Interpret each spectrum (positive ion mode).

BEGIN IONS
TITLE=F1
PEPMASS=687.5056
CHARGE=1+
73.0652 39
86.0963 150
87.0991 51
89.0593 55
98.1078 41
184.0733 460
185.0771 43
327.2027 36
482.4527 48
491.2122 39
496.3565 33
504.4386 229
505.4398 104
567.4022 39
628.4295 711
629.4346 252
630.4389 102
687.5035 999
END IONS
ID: Losses from the precursor: C3H9N to 628.4295. Low-mass fragments fit 89.0593 C4H9O2+, 86.0963 C5H12N+, 73.0652 C4H9O+. No confident formula. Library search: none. Observed at 288 s.

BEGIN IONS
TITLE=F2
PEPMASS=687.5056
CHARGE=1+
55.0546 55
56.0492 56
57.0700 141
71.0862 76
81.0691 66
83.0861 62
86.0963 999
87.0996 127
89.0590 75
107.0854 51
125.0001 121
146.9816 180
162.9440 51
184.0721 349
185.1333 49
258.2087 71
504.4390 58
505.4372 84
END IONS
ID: Low-mass fragments fit 107.0854 C8H11+, 89.0590 C4H9O2+, 86.0963 C5H12N+, 83.0861 C6H11+, 81.0691 C6H9+, 71.0862 C5H11+, 57.0700 C4H9+, 56.0492 C3H6N+, 55.0546 C4H7+. No confident formula. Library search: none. Observed at 288 s.

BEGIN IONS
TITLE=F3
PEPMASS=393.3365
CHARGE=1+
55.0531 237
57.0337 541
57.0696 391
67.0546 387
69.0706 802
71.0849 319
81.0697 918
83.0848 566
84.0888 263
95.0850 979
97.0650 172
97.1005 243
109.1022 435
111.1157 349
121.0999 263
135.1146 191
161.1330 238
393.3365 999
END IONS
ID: Tentatively the lipid MG 22:2 (C25H46O4, [M+H-H2O]+). Estimated probability 0.86. Observed at 290 s.
Assigned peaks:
57.0337 = C3H5O+
57.0696 = C4H9+
67.0546 = C5H7+
69.0706 = C5H9+
71.0849 = C5H11+
81.0697 = C6H9+
83.0848 = C6H11+
95.0850 = C7H11+
97.0650 = C6H9O+
97.1005 = C7H13+
161.1330 = C12H17+
393.3365 = C25H45O3+ precursor

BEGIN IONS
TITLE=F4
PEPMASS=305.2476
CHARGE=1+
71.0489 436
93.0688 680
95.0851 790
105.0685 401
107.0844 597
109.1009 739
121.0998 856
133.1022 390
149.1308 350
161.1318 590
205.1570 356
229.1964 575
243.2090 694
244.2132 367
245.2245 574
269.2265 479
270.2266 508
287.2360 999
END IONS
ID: Ion formula C20H33O2+; adduct and structure open. Observed at 291 s.

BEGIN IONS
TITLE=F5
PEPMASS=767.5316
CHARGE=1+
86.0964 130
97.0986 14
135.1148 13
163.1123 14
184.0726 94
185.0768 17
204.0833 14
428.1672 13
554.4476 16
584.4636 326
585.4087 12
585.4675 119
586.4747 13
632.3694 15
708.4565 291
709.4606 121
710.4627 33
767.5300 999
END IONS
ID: Tentatively the lipid SM 35:3;O4 (C40H77N2O8P, [M+Na]+). Estimated probability 0.63. Observed at 297 s.
Assigned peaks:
86.0964 = C5H12N+
163.1123 = C11H15O+
204.0833 = C6H15NNaO5+
708.4565 = C37H68NNaO8P+
767.5300 = C40H77N2NaO8P+ precursor

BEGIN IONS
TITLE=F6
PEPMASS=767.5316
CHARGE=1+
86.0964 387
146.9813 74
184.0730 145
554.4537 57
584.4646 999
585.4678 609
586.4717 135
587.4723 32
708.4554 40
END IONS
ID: Tentatively the lipid SM 35:3;O4 (C40H77N2O8P, [M+Na]+). Estimated probability 0.64. Observed at 297 s.
Assigned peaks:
86.0964 = C5H12N+
146.9813 = C2H5NaO4P+
708.4554 = C37H68NNaO8P+

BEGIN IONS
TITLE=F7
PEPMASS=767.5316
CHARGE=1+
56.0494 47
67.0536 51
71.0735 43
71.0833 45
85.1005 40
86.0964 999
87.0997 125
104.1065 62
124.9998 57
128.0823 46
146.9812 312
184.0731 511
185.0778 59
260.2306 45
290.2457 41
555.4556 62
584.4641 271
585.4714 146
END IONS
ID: Tentatively the lipid SM 35:3;O4 (C40H77N2O8P, [M+Na]+). This scan alone may not settle the call. Estimated probability 0.60. Observed at 298 s.
Assigned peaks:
56.0494 = C3H6N+
67.0536 = C5H7+
85.1005 = C6H13+
86.0964 = C5H12N+
104.1065 = C5H14NO+
146.9812 = C2H5NaO4P+
290.2457 = C17H33NNaO+

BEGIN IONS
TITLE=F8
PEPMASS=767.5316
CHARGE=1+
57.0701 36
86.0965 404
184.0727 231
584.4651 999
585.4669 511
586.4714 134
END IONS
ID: Tentatively the lipid SM 35:3;O4 (C40H77N2O8P, [M+Na]+). Estimated probability 0.64. Observed at 299 s.
Assigned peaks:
86.0965 = C5H12N+

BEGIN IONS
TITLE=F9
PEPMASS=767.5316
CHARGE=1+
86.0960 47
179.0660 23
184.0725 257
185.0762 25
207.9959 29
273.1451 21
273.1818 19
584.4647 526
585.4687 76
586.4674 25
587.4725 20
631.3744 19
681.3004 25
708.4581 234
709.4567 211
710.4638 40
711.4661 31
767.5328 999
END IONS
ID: Tentatively the lipid SM 35:3;O4 (C40H77N2O8P, [M+Na]+). Estimated probability 0.62. Observed at 300 s.
Assigned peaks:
86.0960 = C5H12N+
179.0660 = C5H11N2O5+
708.4581 = C37H68NNaO8P+
711.4661 = C36H69N2NaO8P+
767.5328 = C40H77N2NaO8P+ precursor

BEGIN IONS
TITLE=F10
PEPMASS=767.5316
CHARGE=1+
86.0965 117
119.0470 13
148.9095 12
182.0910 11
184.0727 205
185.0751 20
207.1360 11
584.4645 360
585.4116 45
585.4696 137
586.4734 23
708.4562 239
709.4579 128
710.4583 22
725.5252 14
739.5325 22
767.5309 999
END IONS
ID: Tentatively the lipid SM 35:3;O4 (C40H77N2O8P, [M+Na]+). Estimated probability 0.63. Observed at 306 s.
Assigned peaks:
86.0965 = C5H12N+
708.4562 = C37H68NNaO8P+
739.5325 = C39H77N2NaO7P+
767.5309 = C40H77N2NaO8P+ precursor

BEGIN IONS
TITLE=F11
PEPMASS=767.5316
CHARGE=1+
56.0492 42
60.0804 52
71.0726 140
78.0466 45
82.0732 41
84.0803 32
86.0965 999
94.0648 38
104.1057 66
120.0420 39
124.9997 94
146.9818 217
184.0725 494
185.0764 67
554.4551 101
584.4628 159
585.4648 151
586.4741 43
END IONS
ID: Tentatively the lipid SM 35:3;O4 (C40H77N2O8P, [M+Na]+). This scan alone may not settle the call. Estimated probability 0.60. Observed at 306 s.
Assigned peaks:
56.0492 = C3H6N+
60.0804 = C3H10N+
86.0965 = C5H12N+
146.9818 = C2H5NaO4P+

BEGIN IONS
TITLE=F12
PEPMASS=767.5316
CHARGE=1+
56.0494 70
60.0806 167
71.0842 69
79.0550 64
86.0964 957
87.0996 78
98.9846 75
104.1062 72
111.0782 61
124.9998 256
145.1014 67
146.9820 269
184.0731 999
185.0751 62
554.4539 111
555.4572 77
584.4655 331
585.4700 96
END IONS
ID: Ion formula C40H77N2NaO8P+; adduct and structure open. This scan alone may not settle the call. Estimated probability 0.92. Observed at 307 s.
Assigned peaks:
56.0494 = C3H6N+
60.0806 = C3H10N+
79.0550 = C6H7+
86.0964 = C5H12N+
104.1062 = C5H14NO+
111.0782 = C5H12NaO+
145.1014 = C11H13+
146.9820 = C2H5NaO4P+

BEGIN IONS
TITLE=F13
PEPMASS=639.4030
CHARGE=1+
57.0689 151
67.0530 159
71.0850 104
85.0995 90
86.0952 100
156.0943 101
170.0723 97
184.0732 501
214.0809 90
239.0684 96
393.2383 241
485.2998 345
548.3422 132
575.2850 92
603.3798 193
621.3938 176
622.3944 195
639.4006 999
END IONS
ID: Losses from the precursor: H2O to 621.3938, 2 H2O to 603.3798. Low-mass fragments fit 71.0850 C5H11+. No confident formula. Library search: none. Observed at 312 s.

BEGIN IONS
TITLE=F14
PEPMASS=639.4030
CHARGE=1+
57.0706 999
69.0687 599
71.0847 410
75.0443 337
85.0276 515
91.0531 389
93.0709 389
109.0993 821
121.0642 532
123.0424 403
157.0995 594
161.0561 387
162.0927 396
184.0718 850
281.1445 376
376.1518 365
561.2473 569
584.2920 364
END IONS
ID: Low-mass fragments fit 85.0276 C4H5O2+, 75.0443 C3H7O2+, 71.0847 C5H11+, 57.0706 C4H9+. No confident formula. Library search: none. Observed at 312 s.

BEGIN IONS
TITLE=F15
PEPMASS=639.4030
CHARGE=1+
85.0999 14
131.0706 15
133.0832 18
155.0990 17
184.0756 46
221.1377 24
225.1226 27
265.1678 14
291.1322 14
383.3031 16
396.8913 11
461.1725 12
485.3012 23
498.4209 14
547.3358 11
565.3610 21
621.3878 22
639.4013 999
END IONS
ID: Low-mass fragments fit 131.0706 C6H11O3+. No confident formula. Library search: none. Observed at 314 s.

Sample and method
Organism or sample type: Tunicata
MS platform: 6545 Q-TOF LC/MS
Preparation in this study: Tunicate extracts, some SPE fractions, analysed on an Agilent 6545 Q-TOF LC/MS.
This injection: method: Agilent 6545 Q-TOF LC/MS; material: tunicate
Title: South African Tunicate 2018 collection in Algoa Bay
